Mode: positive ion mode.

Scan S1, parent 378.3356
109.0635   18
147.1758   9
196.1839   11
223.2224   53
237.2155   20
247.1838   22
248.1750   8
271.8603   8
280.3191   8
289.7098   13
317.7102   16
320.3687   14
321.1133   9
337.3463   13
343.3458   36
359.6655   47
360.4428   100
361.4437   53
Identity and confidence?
Ion formula probably C22H45NNaO2+. This ion alone may not settle the call. Much of the strong signal is not assigned to this ion. Retention time: 26.5 min.

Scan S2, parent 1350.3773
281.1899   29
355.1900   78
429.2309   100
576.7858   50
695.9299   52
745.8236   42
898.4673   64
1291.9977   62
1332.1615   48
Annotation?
Reads as siloxane background ion. A better scan would help confirm this. Estimated probability 0.93. Retention time: 26.6 min.

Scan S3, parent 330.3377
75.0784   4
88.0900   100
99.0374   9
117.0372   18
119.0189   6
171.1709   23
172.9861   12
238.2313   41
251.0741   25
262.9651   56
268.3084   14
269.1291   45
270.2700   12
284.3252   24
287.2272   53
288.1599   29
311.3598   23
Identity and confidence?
Ion formula probably C20H44NO2+. Much of the strong signal is not assigned to this ion. Retention time: 26.6 min.

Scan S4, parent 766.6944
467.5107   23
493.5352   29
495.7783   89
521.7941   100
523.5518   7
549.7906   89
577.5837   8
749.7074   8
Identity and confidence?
Ion formula C47H92NO6+; adduct and structure open. A better scan would help confirm this. Much of the strong signal is not assigned to this ion. Retention time: 26.7 min.

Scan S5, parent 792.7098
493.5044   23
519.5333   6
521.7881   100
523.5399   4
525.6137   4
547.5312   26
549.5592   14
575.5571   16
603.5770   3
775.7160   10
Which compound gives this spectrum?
Ion formula probably C49H94NO6+. Much of the strong signal is not assigned to this ion. Retention time: 26.7 min.

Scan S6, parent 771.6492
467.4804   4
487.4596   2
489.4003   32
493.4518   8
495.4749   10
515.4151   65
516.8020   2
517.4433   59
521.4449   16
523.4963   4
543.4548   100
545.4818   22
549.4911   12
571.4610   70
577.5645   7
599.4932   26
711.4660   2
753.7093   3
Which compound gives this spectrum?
Ion formula probably C47H88NaO6+. This ion alone may not settle the call. Retention time: 26.8 min.

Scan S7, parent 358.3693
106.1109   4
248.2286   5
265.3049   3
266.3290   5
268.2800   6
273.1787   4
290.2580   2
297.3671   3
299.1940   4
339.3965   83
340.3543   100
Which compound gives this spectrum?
Ion formula probably C22H48NO2+. Retention time: 26.9 min.

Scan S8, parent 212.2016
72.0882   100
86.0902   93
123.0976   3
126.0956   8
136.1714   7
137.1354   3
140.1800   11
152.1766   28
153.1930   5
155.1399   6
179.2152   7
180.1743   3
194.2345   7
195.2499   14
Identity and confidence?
Ion formula probably C13H26NO+. Much of the strong signal is not assigned to this ion. Retention time: 26.9 min.

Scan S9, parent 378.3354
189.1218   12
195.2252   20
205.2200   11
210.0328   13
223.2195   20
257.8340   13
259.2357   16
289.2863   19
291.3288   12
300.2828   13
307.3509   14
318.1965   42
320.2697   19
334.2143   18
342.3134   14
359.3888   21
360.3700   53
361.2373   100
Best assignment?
Mass differences fit 2 H2O to 342.3134. Ion formula C22H45NNaO2+; adduct and structure open. This ion alone may not settle the call. Much of the strong signal is not assigned to this ion. Retention time: 27.0 min.

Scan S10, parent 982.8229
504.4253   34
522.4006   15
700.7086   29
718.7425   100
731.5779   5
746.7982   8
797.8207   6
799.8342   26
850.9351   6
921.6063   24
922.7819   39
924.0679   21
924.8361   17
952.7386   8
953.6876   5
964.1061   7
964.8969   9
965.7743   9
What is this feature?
Ion formula probably C58H113NO8P+. This ion alone may not settle the call. Retention time: 27.1 min.

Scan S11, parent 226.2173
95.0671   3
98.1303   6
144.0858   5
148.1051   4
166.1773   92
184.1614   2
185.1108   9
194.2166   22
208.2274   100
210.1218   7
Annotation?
Ion formula probably C14H28NO+. A better scan would help confirm this. Much of the strong signal is not assigned to this ion. Retention time: 27.2 min.

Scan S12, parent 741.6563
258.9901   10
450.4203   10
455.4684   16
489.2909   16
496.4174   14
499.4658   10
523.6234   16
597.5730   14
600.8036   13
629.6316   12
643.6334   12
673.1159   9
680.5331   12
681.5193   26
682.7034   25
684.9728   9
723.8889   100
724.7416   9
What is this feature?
Ion formula probably C44H89N2O4S+. This ion alone may not settle the call. Retention time: 27.2 min.

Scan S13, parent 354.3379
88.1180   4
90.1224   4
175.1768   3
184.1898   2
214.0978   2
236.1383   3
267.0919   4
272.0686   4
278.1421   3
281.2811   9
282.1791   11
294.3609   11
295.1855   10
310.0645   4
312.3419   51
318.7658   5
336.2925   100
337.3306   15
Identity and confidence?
Ion formula probably C22H44NO2+. Much of the strong signal is not assigned to this ion. Retention time: 27.2 min.

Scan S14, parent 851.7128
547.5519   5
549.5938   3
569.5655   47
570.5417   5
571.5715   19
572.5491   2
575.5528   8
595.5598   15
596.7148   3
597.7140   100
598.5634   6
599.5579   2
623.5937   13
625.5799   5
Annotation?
Ion formula C53H96NaO6+; adduct and structure open. A better scan would help confirm this. Retention time: 27.4 min.

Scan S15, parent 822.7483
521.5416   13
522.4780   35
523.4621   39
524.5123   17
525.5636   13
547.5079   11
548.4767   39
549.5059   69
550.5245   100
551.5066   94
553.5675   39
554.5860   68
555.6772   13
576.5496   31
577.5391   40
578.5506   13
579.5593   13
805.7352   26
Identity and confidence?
Ion formula probably C51H98NO6+. The selected precursor is its M+2 isotope peak. Retention time: 27.4 min.

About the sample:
Sample origin: Homo sapiens
Mass spectrometer: LTQ Orbitrap Velos
Run details: material: cells; treatment: viral protein NSP10 plasmid; strain: HEK293T; time: 48 h
Study: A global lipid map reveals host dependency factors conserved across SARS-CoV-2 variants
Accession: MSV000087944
